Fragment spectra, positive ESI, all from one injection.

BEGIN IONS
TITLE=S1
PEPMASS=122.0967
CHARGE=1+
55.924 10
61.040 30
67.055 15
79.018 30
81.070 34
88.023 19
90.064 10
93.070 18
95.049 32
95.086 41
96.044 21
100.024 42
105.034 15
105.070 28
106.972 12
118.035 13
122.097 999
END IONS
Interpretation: Ion formula probably C8H12N+. A better scan would help confirm this. Retention 1.2 min.

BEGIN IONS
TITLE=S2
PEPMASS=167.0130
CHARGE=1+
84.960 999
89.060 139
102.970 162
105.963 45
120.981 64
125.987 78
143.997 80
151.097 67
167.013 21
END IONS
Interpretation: Reads as inorganic or metal-containing ion. (p = 0.80). Retention 1.1 min.

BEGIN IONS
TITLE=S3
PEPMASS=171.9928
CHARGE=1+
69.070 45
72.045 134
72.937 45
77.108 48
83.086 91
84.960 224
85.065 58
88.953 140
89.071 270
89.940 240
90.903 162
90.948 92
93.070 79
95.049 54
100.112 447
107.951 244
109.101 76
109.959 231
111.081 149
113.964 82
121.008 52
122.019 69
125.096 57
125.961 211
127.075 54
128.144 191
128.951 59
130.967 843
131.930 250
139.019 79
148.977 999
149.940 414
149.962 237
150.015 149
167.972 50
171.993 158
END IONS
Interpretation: Reads as inorganic or metal-containing ion. (p = 0.80). Retention 1.1 min.

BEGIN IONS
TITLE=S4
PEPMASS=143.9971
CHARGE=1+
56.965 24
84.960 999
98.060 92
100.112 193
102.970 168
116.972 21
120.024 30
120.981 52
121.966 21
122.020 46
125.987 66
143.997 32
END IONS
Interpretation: Unknown. Retention 1.2 min.

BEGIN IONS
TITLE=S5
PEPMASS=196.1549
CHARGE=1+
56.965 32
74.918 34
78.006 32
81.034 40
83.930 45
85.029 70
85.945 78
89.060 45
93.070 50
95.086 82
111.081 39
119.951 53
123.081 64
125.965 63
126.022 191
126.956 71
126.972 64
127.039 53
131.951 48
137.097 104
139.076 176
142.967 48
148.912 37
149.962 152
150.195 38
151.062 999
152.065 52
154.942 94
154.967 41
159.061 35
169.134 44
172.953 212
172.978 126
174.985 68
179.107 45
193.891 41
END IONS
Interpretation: No annotation. Retention 1.1 min.

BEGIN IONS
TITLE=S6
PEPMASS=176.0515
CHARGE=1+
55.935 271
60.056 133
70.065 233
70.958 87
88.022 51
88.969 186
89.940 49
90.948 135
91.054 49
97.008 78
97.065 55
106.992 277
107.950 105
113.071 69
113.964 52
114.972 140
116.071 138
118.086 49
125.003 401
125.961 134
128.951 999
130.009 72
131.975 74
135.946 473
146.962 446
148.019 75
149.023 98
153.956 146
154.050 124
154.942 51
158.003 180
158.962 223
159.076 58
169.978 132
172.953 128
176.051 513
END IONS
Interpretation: By mass alone: 97.065 C6H9O+. Retention 1.2 min.

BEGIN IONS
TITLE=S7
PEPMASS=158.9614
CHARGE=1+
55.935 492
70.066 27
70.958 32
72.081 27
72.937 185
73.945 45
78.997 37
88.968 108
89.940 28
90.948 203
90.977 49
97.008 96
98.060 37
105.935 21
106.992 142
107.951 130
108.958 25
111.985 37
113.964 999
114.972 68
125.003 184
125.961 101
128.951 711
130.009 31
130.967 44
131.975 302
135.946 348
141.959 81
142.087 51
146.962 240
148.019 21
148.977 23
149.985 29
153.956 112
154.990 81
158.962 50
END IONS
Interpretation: Reads as inorganic or metal-containing ion. (p = 0.80). Retention 1.1 min.

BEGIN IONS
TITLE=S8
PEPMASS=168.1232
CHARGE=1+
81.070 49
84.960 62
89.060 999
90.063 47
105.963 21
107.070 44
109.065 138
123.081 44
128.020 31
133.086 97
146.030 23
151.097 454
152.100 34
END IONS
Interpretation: Likely Triethylene glycol, OCCOCCOCCO (C6H14O4, [M+NH4]+). (p = 0.80). Retention 1.1 min.
Assigned peaks: m/z 89.060 C4H9O2+ (*CCOCCO); m/z 107.070 C4H11O3+ (*OCCOCCO); m/z 133.086 C6H13O3+ (H2O + NH3 lost); m/z 151.097 C6H15O4+ (NH3 lost)
Structure candidates for C6H14O4 [M+NH4]+, most likely first: 80% Triethylene glycol, OCCOCCOCCO; 20% not listed

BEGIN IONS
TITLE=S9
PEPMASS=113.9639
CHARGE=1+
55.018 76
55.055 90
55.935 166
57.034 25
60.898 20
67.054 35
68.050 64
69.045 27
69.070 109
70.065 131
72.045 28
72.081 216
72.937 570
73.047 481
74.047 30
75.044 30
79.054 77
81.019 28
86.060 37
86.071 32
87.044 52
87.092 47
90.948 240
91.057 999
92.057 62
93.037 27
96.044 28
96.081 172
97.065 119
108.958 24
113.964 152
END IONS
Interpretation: No confident match or formula. Retention 1.1 min.

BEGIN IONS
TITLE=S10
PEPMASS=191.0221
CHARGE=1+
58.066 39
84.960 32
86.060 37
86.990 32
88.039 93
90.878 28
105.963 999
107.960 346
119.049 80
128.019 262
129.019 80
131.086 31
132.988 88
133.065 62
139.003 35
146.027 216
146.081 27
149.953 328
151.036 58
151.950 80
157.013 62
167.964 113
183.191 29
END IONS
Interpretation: Ion formula probably C7H8KN2O2+. This ion alone may not settle the call. Some main peaks are unassigned, so the spectrum may be mixed. Retention 1.2 min.

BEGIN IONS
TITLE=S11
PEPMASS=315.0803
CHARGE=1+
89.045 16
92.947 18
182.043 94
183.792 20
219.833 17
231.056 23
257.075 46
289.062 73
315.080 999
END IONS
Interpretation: Likely EDTA, O=C(O)CN(CCN(CC(=O)O)CC(=O)O)CC(=O)O (C10H16N2O8, [M+Na]+). Retention 1.3 min.

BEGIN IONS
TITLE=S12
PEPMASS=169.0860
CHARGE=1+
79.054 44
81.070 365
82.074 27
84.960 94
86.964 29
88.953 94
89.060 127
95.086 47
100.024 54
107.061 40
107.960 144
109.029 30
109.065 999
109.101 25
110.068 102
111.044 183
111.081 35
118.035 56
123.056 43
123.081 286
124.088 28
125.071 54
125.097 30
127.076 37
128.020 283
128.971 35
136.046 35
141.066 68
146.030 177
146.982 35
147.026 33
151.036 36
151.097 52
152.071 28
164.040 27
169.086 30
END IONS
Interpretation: Ion C9H13O3+, likely [M+H]+ of C9H12O3; structure open. (p = 0.88). Retention 1.2 min.
Assigned peaks: m/z 79.054 C6H7+ (C3H6O3 lost); m/z 81.070 C6H9+ (C3H4O3 lost); m/z 89.060 C4H9O2+ (C5H4O lost); m/z 95.086 C7H11+ (C2H2O3 lost); m/z 109.065 C7H9O+ (C2H4O2 lost); m/z 111.044 C6H7O2+ (C3H6O lost); m/z 123.081 C8H11O+ (CH2O2 lost); m/z 169.086 precursor
Structure candidates for C9H12O3 [M+H]+, most likely first: 13% 3,5-dimethyl-5-(2-oxopropyl)furan-2-one, CC(=O)CC1(C)C=C(C)C(=O)O1; 8% 3-methyl-2-(3-oxobutyl)-2H-furan-5-one, CC(=O)CCC1OC(=O)C=C1C; 7% CC(=O)CCC1=C(C)COC1=O (in silico); 3% CC(=O)CC1OC(=O)C(C)=C1C (in silico); 69% not listed

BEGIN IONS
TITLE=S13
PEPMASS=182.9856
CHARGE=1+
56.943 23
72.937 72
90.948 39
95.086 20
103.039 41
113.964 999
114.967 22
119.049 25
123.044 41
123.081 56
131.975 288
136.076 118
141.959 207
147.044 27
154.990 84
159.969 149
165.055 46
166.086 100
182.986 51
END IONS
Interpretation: Reads as inorganic or metal-containing ion. (p = 0.80). Retention 1.1 min.

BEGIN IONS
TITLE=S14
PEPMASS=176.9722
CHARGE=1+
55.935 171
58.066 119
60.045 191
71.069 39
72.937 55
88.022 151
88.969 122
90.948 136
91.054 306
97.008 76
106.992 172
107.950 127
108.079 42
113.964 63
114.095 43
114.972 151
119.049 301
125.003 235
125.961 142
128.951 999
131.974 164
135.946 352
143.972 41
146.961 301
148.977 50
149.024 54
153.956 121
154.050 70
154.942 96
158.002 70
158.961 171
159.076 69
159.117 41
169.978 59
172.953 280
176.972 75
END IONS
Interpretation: Reads as inorganic or metal-containing ion. (p = 0.80). Retention 1.1 min.

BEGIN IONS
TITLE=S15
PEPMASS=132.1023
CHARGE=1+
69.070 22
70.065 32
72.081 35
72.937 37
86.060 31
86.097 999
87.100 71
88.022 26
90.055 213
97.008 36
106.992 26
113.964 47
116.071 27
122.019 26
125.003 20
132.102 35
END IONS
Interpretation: Tentatively Leucine, CC(C)CC(N)C(=O)O or a related isomer (C6H13NO2, [M+H]+). (p = 0.54). Retention 1.3 min.
Assigned peaks: m/z 86.097 C5H12N+ (CH2O2 lost); m/z 90.055 C3H8NO2+ (C3H6 lost); m/z 132.102 precursor
Structure candidates for C6H13NO2 [M+H]+, most likely first: 54% Leucine, CC(C)CC(N)C(=O)O; 6% Isoleucine, CCC(C)C(N)C(=O)O; 40% not listed

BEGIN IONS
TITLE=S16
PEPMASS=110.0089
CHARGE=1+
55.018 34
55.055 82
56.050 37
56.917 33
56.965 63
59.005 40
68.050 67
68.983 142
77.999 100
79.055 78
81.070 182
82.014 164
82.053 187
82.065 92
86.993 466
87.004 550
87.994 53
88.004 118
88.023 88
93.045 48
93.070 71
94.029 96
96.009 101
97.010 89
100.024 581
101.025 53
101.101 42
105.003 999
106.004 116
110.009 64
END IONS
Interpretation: Reads as magnesium adduct ion (MgC3H4NO2+). (p = 0.96). Retention 1.1 min.

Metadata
Organism or sample type: Rattus norvegicus
Acquired on: Q Exactive
Time: baseline
Sex: male
Dataset: Nicotine Feeding Response Metabolomics
Tags: nicotine, untargetted metabolomics
